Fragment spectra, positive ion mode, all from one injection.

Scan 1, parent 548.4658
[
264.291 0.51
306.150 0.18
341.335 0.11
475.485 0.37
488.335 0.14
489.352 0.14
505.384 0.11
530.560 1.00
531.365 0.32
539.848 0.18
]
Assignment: Best ion formula, uncertain: C34H62NO4+. This scan alone may not settle the call. Some main peaks are unassigned, so the spectrum may be mixed. Elutes at 4681 s.

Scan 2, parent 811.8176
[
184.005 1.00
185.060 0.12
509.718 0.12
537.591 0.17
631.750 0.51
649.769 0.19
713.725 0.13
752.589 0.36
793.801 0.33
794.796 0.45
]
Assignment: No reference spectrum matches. No formula scored well. Neutral losses: NH3 to 794.796, C6H10O5 to 649.769. Elutes at 4452 s.

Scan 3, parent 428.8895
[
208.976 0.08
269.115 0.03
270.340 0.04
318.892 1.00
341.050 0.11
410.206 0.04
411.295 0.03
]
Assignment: Composition C9H16Cl6O4P+; not identified further. This scan alone may not settle the call. Elutes at 5405 s.

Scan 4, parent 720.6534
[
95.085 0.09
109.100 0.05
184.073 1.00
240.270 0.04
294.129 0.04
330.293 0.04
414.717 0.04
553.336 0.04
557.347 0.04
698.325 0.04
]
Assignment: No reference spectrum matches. No formula scored well. By mass alone: 109.100 C8H13+, 95.085 C7H11+. Elutes at 4397 s.

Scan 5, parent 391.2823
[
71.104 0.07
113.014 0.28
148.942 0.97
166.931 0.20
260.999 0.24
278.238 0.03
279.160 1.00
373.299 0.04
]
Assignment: Best ion formula, uncertain: C24H39O4+. Some main peaks are unassigned, so the spectrum may be mixed. Elutes at 4851 s.

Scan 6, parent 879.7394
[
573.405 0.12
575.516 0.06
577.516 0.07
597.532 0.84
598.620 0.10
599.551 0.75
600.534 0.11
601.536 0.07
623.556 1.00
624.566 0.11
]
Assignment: Best ion formula, uncertain: C57H99O6+. This scan alone may not settle the call. Elutes at 4257 s.

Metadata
Organism: Mus musculus
Instrument: LTQ Orbitrap Velos
Preparation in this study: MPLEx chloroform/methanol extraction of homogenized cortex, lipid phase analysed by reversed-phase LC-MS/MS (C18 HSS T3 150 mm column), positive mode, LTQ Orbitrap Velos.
Strain: C57BL/6J
Treatment: wild-type West Nile virus
Extract: MPLEx chloroform/methanol, lipid phase
Method: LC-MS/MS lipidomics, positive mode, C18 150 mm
Time: 6 days
Material: brain cortex
Data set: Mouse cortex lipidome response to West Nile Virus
Keywords: omics, lipidomics, WNV
